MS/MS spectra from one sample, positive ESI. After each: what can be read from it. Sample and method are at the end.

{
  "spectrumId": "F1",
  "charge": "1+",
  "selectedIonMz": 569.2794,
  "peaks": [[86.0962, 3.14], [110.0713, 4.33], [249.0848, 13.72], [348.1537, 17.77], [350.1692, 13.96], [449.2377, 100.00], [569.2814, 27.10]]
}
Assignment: C24H42N4NaO10+; most likely C24H42N4O10 as [M+Na]+. No structure assigned. This ion alone may not settle the call. Eluted at 299 s.
Fragment ions: 569.2814 = precursor; 350.1692 = C15H25N3NaO5+; 348.1537 = C17H25NaO6+•; 249.0848 = C10H14N2NaO4+; 110.0713 = C5H8N3+

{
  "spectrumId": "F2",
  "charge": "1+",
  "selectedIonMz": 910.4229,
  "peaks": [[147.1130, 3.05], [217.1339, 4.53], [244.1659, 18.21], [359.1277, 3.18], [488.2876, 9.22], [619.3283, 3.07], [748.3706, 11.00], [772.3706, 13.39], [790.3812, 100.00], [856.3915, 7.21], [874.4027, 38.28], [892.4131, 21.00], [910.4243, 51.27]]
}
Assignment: Precursor loses H2O to 892.4131, 2 H2O to 874.4027, C6H10O5 to 748.3706. Eluted at 322 s.

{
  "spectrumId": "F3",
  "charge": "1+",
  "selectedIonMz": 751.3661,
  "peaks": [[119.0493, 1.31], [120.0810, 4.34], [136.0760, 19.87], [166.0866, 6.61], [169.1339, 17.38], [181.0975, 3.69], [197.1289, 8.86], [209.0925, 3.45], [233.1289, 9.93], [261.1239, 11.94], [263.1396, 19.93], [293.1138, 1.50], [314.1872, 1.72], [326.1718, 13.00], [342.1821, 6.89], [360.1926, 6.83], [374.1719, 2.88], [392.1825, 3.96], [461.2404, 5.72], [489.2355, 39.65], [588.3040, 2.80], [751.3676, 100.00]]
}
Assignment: Likely CC(C)C(NC(=O)C1CCCN1C(=O)C(N)Cc1ccc(O)cc1)C(=O)NC(CCC(=O)O)C(=O)N1CCCC1C(=O)NC(Cc1ccccc1)C(=O)O or a close isomer (C38H50N6O10, [M+H]+). Class: Carboxylic acids and derivatives. Eluted at 331 s.
Candidates for C38H50N6O10 [M+H]+, with the chance of each: CC(C)C(NC(=O)C1CCCN1C(=O)C(N)Cc1ccc(O)cc1)C(=O)NC(CCC(=O)O)C(=O)N1CCCC1C(=O)NC(Cc1ccccc1)C(=O)O: 0.79; other: 0.21
Fragment ions: 751.3676 = precursor; 360.1926 = C21H28O5+•; 342.1821 = C21H26O4+•; 326.1718 = C17H26O6+•; 263.1396 = C14H19N2O3+; 261.1239 = C14H17N2O3+; 233.1289 = C13H17N2O2+; 209.0925 = C10H13N2O3+; 197.1289 = C10H17N2O2+; 181.0975 = C9H13N2O2+; 169.1339 = C9H17N2O+; 166.0866 = C9H12NO2+; 136.0760 = C8H10NO+; 120.0810 = C8H10N+

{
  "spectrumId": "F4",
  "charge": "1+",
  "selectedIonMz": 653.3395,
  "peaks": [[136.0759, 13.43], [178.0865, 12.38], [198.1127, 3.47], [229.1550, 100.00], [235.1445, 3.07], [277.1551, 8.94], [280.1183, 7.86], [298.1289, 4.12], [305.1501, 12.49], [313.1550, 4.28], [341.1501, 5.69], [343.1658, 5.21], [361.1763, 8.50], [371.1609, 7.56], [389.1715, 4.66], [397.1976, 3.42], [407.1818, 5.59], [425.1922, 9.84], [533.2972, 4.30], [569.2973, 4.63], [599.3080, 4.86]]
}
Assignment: C31H49N4O11+; most likely C31H48N4O11 as [M+H]+. No structure assigned. Class: Carboxylic acids and derivatives. Eluted at 342 s.
Candidates for C31H48N4O11 [M+H]+, with the chance of each: CCC(C)C(NC(=O)C1CCCN1C(=O)C(NC(=O)C(Cc1ccc(O)cc1)NCC(=O)C(O)C(O)C(O)CO)C(C)C)C(=O)O (in silico): 0.05; CC(C)CC(NC(=O)C1CCCN1C(=O)C(NC(=O)C(Cc1ccc(O)cc1)NCC(=O)C(O)C(O)C(O)CO)C(C)C)C(=O)O (in silico): 0.05; other: 0.90
Fragment ions: 599.3080 = C31H43N4O8+; 569.2973 = C30H41N4O7+; 533.2972 = C27H41N4O7+; 425.1922 = C20H29N2O8+; 407.1818 = C20H27N2O7+; 389.1715 = C20H25N2O6+; 371.1609 = C20H23N2O5+; 361.1763 = C19H25N2O5+; 343.1658 = C19H23N2O4+; 341.1501 = C19H21N2O4+; 313.1550 = C18H21N2O3+; 305.1501 = C16H21N2O4+; 298.1289 = C14H20NO6+; 280.1183 = C14H18NO5+; 277.1551 = C15H21N2O3+; 229.1550 = C11H21N2O3+; 178.0865 = C10H12NO2+; 136.0759 = C8H10NO+

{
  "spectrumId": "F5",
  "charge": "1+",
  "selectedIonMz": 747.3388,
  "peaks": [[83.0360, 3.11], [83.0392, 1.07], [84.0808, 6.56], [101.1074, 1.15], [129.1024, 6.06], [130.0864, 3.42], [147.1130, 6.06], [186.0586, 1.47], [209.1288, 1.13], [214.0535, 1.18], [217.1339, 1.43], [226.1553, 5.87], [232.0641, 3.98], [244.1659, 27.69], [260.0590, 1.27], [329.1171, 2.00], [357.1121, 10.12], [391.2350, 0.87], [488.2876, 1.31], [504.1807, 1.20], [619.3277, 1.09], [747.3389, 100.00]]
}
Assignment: Fragments with one fitting formula: 147.1130 C6H15N2O2+, 130.0864 C6H12NO2+, 129.1024 C6H13N2O+, 84.0808 C5H10N+. Often a marker: 84.0808 (lysine or pipecolate immonium); isomers are possible. Candidate ion formulas, none certain: C43H47N4O8+, score 0.25. Eluted at 350 s.

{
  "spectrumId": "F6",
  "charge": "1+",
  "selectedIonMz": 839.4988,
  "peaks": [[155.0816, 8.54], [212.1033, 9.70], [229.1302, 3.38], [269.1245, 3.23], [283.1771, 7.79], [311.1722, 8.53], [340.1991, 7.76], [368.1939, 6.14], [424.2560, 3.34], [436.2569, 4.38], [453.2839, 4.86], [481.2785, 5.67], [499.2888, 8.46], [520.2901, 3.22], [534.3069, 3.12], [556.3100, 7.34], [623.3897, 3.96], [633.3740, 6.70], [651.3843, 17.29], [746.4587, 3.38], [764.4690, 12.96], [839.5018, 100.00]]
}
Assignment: Fragments with one fitting formula: 155.0816 C7H11N2O2+. Eluted at 394 s.

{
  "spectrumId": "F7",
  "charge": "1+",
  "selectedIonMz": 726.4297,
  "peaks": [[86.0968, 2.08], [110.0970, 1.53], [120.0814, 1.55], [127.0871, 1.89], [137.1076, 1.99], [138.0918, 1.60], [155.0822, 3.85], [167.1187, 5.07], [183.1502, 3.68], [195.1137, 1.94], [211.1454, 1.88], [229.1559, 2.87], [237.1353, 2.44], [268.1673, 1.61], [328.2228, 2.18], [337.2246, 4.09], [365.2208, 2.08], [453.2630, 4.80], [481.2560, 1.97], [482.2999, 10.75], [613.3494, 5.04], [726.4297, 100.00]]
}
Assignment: Fragments with one fitting formula: 137.1076 C8H13N2+, 86.0968 C5H12N+. Often a marker: 86.0968 (leucine or isoleucine immonium); isomers are possible. Eluted at 396 s.

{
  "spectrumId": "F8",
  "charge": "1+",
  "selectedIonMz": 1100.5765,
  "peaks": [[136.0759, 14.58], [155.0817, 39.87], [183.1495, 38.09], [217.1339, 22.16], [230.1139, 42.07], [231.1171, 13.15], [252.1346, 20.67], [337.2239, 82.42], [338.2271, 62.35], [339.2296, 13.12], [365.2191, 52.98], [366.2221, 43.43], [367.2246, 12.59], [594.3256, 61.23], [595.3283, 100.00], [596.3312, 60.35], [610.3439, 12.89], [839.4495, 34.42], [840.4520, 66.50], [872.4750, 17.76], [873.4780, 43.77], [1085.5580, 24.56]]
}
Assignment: Ion formula probably C55H78N11O13+. Eluted at 414 s.
Fragment ions: 839.4495 = C38H63N8O13+; 365.2191 = C19H25N8+; 337.2239 = C17H29N4O3+; 252.1346 = C12H18N3O3+; 217.1339 = C13H17N2O+; 183.1495 = C10H19N2O+; 155.0817 = C7H11N2O2+; 136.0759 = C8H10NO+

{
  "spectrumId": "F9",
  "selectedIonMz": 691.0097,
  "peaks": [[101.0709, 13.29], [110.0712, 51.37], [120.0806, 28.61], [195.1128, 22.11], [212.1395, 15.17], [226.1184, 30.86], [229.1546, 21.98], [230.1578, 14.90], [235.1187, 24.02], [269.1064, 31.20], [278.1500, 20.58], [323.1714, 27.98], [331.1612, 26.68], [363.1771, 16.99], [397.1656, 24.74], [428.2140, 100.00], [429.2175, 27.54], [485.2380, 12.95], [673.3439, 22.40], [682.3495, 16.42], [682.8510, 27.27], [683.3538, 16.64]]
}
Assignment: Fragments with one fitting formula: 120.0806 C8H10N+, 110.0712 C5H8N3+, 101.0709 C4H9N2O+. Often a marker: 120.0806 (phenylalanine immonium), 110.0712 (histidine immonium); isomers are possible. Eluted at 416 s.

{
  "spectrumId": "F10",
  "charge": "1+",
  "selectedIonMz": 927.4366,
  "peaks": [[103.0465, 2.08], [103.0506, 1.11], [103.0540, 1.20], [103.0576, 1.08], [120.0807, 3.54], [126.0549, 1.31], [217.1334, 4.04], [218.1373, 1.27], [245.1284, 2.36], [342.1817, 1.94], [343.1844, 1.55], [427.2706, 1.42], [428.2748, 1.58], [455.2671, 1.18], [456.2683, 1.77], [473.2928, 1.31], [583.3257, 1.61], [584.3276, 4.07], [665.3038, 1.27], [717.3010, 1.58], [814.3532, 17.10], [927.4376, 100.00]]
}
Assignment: C46H64KN8O10+; most likely C46H64N8O10 as [M+K]+. No structure assigned. This ion alone may not settle the call. Eluted at 425 s.
Fragment ions: 927.4376 = precursor; 814.3532 = C40H53KN7O9+; 343.1844 = C12H28KN6O3+; 245.1284 = C14H17N2O2+; 217.1334 = C13H17N2O+; 126.0549 = C6H8NO2+; 120.0807 = C8H10N+; 103.0540 = C8H7+; 103.0506 = C3H7N2O2+

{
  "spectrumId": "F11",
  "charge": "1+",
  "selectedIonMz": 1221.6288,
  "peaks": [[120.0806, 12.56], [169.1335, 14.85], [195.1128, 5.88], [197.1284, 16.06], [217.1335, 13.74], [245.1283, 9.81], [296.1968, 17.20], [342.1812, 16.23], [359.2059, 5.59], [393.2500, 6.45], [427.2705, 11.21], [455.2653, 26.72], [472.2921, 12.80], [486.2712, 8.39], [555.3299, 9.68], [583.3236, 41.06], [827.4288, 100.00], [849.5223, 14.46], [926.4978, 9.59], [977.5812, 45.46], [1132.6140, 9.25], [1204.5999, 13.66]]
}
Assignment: Precursor loses NH3 to 1204.5999. Fragments with one fitting formula: 169.1335 C9H17N2O+, 120.0806 C8H10N+. Eluted at 429 s.

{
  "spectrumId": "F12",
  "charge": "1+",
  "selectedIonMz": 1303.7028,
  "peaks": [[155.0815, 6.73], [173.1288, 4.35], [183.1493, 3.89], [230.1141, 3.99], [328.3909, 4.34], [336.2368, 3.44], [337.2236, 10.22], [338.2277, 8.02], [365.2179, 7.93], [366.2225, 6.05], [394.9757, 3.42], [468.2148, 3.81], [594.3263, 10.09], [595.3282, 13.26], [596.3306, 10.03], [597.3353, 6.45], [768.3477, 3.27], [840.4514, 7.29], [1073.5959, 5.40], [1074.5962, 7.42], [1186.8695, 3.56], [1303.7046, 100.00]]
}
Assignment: Fragments with one fitting formula: 173.1288 C8H17N2O2+, 155.0815 C7H11N2O2+. Eluted at 435 s.

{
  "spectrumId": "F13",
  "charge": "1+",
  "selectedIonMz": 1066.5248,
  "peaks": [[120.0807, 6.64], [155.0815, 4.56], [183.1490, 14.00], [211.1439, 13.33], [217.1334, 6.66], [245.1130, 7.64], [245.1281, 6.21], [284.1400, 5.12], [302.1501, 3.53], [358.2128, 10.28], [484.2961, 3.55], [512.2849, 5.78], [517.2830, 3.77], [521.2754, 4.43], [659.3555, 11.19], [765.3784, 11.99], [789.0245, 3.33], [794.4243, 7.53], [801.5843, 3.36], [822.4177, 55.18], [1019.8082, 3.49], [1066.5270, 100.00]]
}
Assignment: Fragments with one fitting formula: 155.0815 C7H11N2O2+, 120.0807 C8H10N+. Eluted at 437 s.

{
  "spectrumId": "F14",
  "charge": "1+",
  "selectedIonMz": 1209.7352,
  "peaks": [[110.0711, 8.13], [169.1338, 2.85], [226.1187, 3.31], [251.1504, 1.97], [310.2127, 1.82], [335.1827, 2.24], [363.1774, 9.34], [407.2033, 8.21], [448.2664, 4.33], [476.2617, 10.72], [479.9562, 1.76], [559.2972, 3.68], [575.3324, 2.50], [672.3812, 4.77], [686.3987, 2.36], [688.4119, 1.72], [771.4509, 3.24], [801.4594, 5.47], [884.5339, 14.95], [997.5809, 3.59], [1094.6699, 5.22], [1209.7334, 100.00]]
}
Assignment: Fragments with one fitting formula: 169.1338 C9H17N2O+, 110.0711 C5H8N3+. Often a marker: 110.0711 (histidine immonium); isomers are possible. Eluted at 438 s.

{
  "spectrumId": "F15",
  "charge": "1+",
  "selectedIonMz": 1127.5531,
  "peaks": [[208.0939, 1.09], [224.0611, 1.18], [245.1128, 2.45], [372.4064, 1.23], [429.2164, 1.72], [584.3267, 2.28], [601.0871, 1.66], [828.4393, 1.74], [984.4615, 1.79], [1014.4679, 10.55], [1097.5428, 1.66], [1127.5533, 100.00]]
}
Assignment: C55H80KN10O13+; most likely C55H80N10O13 as [M+K]+. No structure assigned. This ion alone may not settle the call. Eluted at 440 s.
Fragment ions: 1127.5533 = precursor; 1097.5428 = C54H78KN10O12+; 1014.4679 = C49H69KN9O12+; 372.4064 = C21H50N5+; 208.0939 = C7H10N7O+

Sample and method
Instrument: Orbitrap Fusion Lumos
Preparation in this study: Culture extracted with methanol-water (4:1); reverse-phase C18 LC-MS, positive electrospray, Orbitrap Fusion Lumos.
Sample: run type: medium control; method: C18 reverse phase, positive ESI, Orbitrap Fusion Lumos; treatment: cholic acid and deoxycholic acid without GR-7; material: culture; extract: methanol-water (4:1)
Title: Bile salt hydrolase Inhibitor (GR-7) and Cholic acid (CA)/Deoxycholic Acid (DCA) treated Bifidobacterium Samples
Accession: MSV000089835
